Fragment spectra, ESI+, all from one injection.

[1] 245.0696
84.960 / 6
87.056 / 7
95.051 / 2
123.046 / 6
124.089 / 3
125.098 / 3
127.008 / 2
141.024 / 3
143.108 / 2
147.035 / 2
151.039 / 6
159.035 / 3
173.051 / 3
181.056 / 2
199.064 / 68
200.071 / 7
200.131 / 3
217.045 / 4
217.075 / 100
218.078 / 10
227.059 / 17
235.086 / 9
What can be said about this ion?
Likely metal adduct ion. RT 61 s.

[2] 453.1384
123.044 / 54 = C7H7O2+
124.049 / 3
139.039 / 100 = C7H7O3+
140.044 / 6
147.046 / 15
151.041 / 4
161.061 / 3
165.055 / 21 = C9H9O3+
207.069 / 5
291.086 / 30 = C15H15O6+
292.094 / 5
Annotation?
Tentatively Catechin 7-O-glucopyranoside, OCC1OC(Oc2cc(O)c3c(c2)OC(c2ccc(O)c(O)c2)C(O)C3)C(O)C(O)C1O or a related isomer (C21H24O11, [M+H]+). Class: Flavonoids. RT 61 s.
Ranked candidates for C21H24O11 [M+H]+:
  Catechin 7-O-glucopyranoside, OCC1OC(Oc2cc(O)c3c(c2)OC(c2ccc(O)c(O)c2)C(O)C3)C(O)C(O)C1O 50%
  Catechin-5-O-glucoside, OCC1OC(Oc2cc(O)cc3c2CC(O)C(c2ccc(O)c(O)c2)O3)C(O)C(O)C1O 17%
  Catechin 4'-O-glucopyranoside, OCC1OC(Oc2ccc(C3Oc4cc(O)cc(O)c4CC3O)cc2O)C(O)C(O)C1O 7%
  Catechin 3'-glucoside, OCC1OC(Oc2cc(C3Oc4cc(O)cc(O)c4CC3O)ccc2O)C(O)C(O)C1O 5%
  other 21%

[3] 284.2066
89.060 / 55 = C4H9O2+
90.064 / 3
103.039 / 4 = C4H7O3+
133.086 / 51
134.089 / 5
151.096 / 5 = C6H15O4+
177.112 / 9
195.123 / 4 = C8H19O5+ (loss of C4H11NO)
239.149 / 100 = C10H23O6+ (loss of C2H7N)
240.152 / 14
284.206 / 2 = precursor
Annotation?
Tentatively 3,6,9,12,15-Pentaoxaheptadecan-1-ol, CCOCCOCCOCCOCCOCCO (C12H26O6, [M+NH4]+). Class: Organooxygen compounds. RT 64 s.
Ranked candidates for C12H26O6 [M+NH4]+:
  3,6,9,12,15-Pentaoxaheptadecan-1-ol, CCOCCOCCOCCOCCOCCO 55%
  other 45%

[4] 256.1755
84.961 / 12
89.060 / 100 = C4H9O2+
95.051 / 6
99.045 / 4
109.066 / 6
111.082 / 7
123.082 / 5 = C8H11O+
133.086 / 68
134.090 / 4
151.098 / 8
155.072 / 4
177.115 / 9
181.052 / 10
188.024 / 4
198.046 / 7
216.054 / 49
221.083 / 6
221.120 / 6
234.068 / 8
239.127 / 7
239.149 / 78 = C10H23O6+ (loss of NH3)
240.156 / 12
Identity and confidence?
Tentatively pentaethylene glycol, OCCOCCOCCOCCOCCO (C10H22O6, [M+NH4]+). RT 66 s.
Ranked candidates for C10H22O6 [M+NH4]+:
  pentaethylene glycol, OCCOCCOCCOCCOCCO 52%
  other 48%

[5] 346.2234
81.071 / 7
84.082 / 2
85.030 / 9
86.098 / 2
97.029 / 2
101.025 / 2
102.092 / 94 = C5H12NO+
103.096 / 3
114.093 / 7
119.050 / 2
123.119 / 18
128.108 / 3
145.052 / 7
151.075 / 100 = C9H11O2+
156.079 / 3
169.088 / 8
194.047 / 2
200.106 / 2
346.223 / 52 = precursor
Which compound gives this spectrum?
C17H32NO6+; most likely C17H31NO6 as [M+H]+. No structure assigned. This scan alone may not settle the call. RT 66 s.
Ranked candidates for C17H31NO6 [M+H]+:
  CC1(C)CC(OC(=O)CCC(=O)OCCO)CC(C)(C)N1CCO (in silico) 13%
  CC1(C)CC(OCCOC(=O)CCC(=O)O)CC(C)(C)N1CCO (in silico) 4%
  other 83%

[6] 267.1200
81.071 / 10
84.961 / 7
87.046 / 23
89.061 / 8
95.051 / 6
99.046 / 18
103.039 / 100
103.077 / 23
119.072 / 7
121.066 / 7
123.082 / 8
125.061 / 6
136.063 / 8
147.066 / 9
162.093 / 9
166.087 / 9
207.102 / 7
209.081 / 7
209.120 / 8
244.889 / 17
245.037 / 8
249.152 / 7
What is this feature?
Small ions: 125.061 C7H9O2+, 103.039 C4H7O3+. No formula scored well. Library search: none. RT 67 s.

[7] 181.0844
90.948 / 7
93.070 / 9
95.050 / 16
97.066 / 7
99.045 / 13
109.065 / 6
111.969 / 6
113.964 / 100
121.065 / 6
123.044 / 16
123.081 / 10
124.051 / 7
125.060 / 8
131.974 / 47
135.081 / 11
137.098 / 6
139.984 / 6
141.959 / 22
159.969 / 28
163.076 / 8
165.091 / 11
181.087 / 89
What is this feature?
Small ions: 125.060 C7H9O2+, 123.081 C8H11O+, 123.044 C7H7O2+, 109.065 C7H9O+, 99.045 C5H7O2+. No formula scored well. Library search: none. RT 67 s.

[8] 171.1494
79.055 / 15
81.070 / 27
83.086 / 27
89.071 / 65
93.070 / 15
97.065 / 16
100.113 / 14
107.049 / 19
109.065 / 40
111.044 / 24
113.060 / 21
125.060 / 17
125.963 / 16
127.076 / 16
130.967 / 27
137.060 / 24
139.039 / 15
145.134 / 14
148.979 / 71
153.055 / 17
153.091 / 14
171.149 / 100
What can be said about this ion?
Tentative composition C9H19N2O+. Some main peaks are unassigned, so the spectrum may be mixed. RT 68 s.

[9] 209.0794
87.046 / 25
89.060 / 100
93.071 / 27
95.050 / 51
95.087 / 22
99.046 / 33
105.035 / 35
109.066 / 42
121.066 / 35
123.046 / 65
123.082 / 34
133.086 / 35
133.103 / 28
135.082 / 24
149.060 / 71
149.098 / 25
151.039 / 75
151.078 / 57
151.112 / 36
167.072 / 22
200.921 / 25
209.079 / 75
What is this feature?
Tentative composition C9H14NaO4+. This scan alone may not settle the call. Some main peaks are unassigned, so the spectrum may be mixed. RT 69 s.

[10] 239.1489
81.071 / 4
84.961 / 6
89.060 / 100 = C4H9O2+
90.064 / 6
95.050 / 7 = C6H7O+
99.046 / 7
109.066 / 5
123.082 / 5
133.086 / 43
140.048 / 5
151.099 / 4
163.078 / 6
167.072 / 6
179.072 / 6
181.049 / 10
193.089 / 4
194.943 / 10
195.123 / 13 = C8H19O5+ (loss of C2H4O)
216.054 / 14
217.959 / 9
223.098 / 7
239.152 / 7
Identity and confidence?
Tentatively pentaethylene glycol, OCCOCCOCCOCCOCCO or a related isomer (C10H22O6, [M+H]+). This scan alone may not settle the call. RT 70 s.
Ranked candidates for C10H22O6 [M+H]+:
  pentaethylene glycol, OCCOCCOCCOCCOCCO 39%
  other 61%

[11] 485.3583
84.082 / 9 = C5H10N+
102.092 / 82 = C5H12NO+
103.096 / 4
123.045 / 3
123.118 / 3 = C9H15+
128.109 / 4
151.042 / 2
184.170 / 35 = C11H22NO+
185.175 / 4
202.109 / 4
282.306 / 2
295.294 / 3
302.201 / 9
385.274 / 6 = C25H37O3+
485.358 / 100 = precursor
What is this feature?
Tentatively CC1(C)CC(OC(=O)CCC(=O)OC2CC(C)(C)N(CCO)C(C)(C)C2)CC(C)(C)N1CCO (C26H48N2O6, [M+H]+). This scan alone may not settle the call. RT 70 s.
Ranked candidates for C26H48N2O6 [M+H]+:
  CC1(C)CC(OC(=O)CCC(=O)OC2CC(C)(C)N(CCO)C(C)(C)C2)CC(C)(C)N1CCO 67%
  CCON1C(C)(C)CC(OC(=O)CCC(=O)OC2CC(C)(C)N(OCC)C(C)(C)C2)CC1(C)C 4%
  other 29%

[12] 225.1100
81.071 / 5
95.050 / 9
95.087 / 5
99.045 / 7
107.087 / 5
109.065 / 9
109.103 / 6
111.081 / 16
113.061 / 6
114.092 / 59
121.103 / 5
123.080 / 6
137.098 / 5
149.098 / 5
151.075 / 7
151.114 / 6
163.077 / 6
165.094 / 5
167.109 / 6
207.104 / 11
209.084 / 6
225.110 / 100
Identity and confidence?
Tentative composition C10H18NaO4+. This scan alone may not settle the call. RT 71 s.

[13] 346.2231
81.071 / 5
84.082 / 4
102.092 / 100 = C5H12NO+
103.096 / 6
123.117 / 19 = C9H15+
128.109 / 5
145.052 / 5
156.077 / 8
184.172 / 3
346.222 / 55 = precursor
Best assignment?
Tentative composition C17H32NO6+. This scan alone may not settle the call. RT 72 s.

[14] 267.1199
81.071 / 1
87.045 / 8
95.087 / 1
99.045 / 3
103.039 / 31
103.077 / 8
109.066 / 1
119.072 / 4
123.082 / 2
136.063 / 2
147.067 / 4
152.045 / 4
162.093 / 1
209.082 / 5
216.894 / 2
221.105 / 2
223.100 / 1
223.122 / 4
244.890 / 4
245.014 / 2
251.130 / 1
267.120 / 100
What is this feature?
Small ions: 152.045 C6H6N3O2+, 103.039 C4H7O3+, 87.045 C4H7O2+. No formula scored well. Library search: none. RT 72 s.

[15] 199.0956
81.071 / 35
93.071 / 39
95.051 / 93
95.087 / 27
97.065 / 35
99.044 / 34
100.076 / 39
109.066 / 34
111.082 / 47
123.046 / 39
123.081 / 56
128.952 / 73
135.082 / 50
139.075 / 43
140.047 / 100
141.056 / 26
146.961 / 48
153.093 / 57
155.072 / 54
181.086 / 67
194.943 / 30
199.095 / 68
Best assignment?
Losses from the precursor: H2O to 181.086, C2H4O2 to 139.075. Small ions: 123.081 C8H11O+, 99.044 C5H7O2+, 97.065 C6H9O+, 81.071 C6H9+. No formula scored well. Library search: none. RT 74 s.

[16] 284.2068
81.071 / 3
87.045 / 55 = C4H7O2+
89.060 / 71 = C4H9O2+
90.064 / 7
95.087 / 3
99.045 / 3
103.039 / 47 = C4H7O3+
103.076 / 22 = C5H11O2+
104.044 / 3
119.072 / 9
131.072 / 8
133.086 / 58
134.090 / 3
147.067 / 7
177.114 / 7
191.094 / 7
195.125 / 3
219.123 / 13
221.102 / 22
239.127 / 6
239.149 / 100 = C10H23O6+ (loss of C2H7N)
240.157 / 11
What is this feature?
Tentative composition C12H30NO6+. RT 76 s.
Ranked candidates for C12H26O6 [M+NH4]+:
  3,6,9,12,15-Pentaoxaheptadecan-1-ol, CCOCCOCCOCCOCCOCCO 18%
  CCOC(COCCOCCOCCO)OCC (in silico) 3%
  other 79%

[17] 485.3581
84.082 / 8
102.092 / 96 = C5H12NO+
103.096 / 4
123.118 / 4
128.108 / 8
140.069 / 2
184.170 / 34 = C11H22NO+ (piece *C1CC(C)(C)N(CCO)C(C)(C)C1)
185.175 / 4
202.109 / 4
302.201 / 12
385.273 / 6 = C25H37O3+
386.277 / 2
485.358 / 100 = precursor
Best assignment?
Likely CC1(C)CC(OC(=O)CCC(=O)OC2CC(C)(C)N(CCO)C(C)(C)C2)CC(C)(C)N1CCO (C26H48N2O6, [M+H]+). RT 76 s.
Ranked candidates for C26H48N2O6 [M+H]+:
  CC1(C)CC(OC(=O)CCC(=O)OC2CC(C)(C)N(CCO)C(C)(C)C2)CC(C)(C)N1CCO 71%
  CCON1C(C)(C)CC(OC(=O)CCC(=O)OC2CC(C)(C)N(OCC)C(C)(C)C2)CC1(C)C 4%
  other 25%

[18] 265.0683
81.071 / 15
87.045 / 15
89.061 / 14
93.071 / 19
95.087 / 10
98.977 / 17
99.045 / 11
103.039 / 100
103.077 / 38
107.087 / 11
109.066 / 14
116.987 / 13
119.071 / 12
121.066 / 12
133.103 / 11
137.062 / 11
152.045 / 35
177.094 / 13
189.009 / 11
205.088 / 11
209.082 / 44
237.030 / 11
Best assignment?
Small ions: 152.045 C6H6N3O2+, 103.039 C4H7O3+, 99.045 C5H7O2+. No formula scored well. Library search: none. RT 76 s.

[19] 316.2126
84.081 / 9 = C5H10N+
85.066 / 5
87.045 / 22 = C4H7O2+
99.046 / 5
102.093 / 6
115.040 / 5
116.072 / 2
123.046 / 5
123.118 / 3
128.072 / 2
142.124 / 2
144.067 / 2
155.072 / 2
159.067 / 17
159.077 / 4
165.057 / 6
175.099 / 6
176.092 / 19 = C7H14NO4+
216.123 / 78 = C10H18NO4+
217.130 / 11
300.195 / 3
316.212 / 100 = precursor
Which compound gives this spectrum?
Tentatively COC(=O)CCC(=O)OCCN1C(C)(C)CC(O)CC1(C)C (C16H29NO5, [M+H]+). RT 76 s.
Ranked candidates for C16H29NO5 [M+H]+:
  COC(=O)CCC(=O)OCCN1C(C)(C)CC(O)CC1(C)C 61%
  C=C(CC(=O)OC)OOCCN1C(C)(C)CC(O)CC1(C)C 6%
  COC(=O)CCC(=O)OCCN1C(C)(C)CCC(O)C1(C)C 3%
  other 30%

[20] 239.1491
89.060 / 100 = C4H9O2+
93.071 / 6
95.050 / 10 = C6H7O+
95.087 / 8
99.046 / 11
107.087 / 6
109.066 / 7
123.082 / 8
133.086 / 37
137.025 / 8
151.078 / 6
163.075 / 9
167.072 / 6
179.070 / 13
181.052 / 8
181.086 / 10
193.088 / 7
194.944 / 12
195.123 / 20 = C8H19O5+ (loss of C2H4O)
217.960 / 11
221.080 / 11
239.148 / 10 = precursor
Best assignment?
Tentatively pentaethylene glycol, OCCOCCOCCOCCOCCO or a related isomer (C10H22O6, [M+H]+). This scan alone may not settle the call. RT 76 s.
Ranked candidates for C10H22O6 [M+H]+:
  pentaethylene glycol, OCCOCCOCCOCCOCCO 38%
  other 62%

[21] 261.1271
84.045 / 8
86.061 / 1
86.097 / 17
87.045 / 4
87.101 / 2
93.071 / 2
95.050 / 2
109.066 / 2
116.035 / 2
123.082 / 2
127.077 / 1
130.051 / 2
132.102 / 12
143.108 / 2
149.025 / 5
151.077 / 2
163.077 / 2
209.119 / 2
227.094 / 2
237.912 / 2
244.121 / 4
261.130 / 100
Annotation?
Small ions: 143.108 C8H15O2+, 86.097 C5H12N+, 84.045 C4H6NO+. Often a marker: 86.097 (leucine or isoleucine immonium), 84.045 (glutamate or glutamine fragment); isomers are possible. No formula scored well. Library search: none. RT 77 s.

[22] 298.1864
87.045 / 88 = C4H7O2+
89.060 / 73 = C4H9O2+
103.039 / 68 = C4H7O3+
114.093 / 8
119.087 / 8
121.087 / 35
131.072 / 26
133.086 / 60
139.077 / 7
147.066 / 11 = C6H11O4+
165.093 / 8
177.114 / 8
207.123 / 52 = C9H19O5+ (loss of C3H9NO2)
219.126 / 10
235.121 / 27
241.107 / 7
251.128 / 27
253.128 / 100 = C10H21O7+ (loss of C2H7N)
254.135 / 11
281.141 / 69
282.146 / 7
283.180 / 11
What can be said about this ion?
C12H28NO7+; most likely C12H24O7 as [M+NH4]+. No structure assigned. RT 77 s.

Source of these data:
Source given for the study: environmental samples
MS platform: Q Exactive
Study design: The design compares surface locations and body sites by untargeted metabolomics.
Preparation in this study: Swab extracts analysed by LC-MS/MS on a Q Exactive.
Sample: material: car surface swab; area: driver
Title: MS Human habitat Group 3
